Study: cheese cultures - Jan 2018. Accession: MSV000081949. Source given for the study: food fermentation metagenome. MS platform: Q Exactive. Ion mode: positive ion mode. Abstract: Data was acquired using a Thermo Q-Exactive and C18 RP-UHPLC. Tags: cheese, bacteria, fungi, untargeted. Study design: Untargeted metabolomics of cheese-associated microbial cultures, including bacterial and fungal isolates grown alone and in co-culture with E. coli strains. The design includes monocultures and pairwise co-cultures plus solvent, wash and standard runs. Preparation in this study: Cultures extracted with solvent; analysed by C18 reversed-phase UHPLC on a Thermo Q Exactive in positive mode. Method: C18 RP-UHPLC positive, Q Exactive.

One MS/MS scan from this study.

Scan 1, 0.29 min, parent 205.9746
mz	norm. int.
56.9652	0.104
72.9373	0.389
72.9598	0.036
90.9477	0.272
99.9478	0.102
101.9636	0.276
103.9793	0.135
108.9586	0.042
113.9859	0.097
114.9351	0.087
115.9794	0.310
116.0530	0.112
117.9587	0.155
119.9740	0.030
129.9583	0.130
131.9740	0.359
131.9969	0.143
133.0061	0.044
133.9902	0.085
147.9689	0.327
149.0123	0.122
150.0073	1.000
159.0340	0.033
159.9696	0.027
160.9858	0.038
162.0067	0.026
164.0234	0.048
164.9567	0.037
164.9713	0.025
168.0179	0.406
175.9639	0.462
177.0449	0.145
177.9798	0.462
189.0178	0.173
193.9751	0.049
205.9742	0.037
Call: Likely inorganic or metal-containing ion.
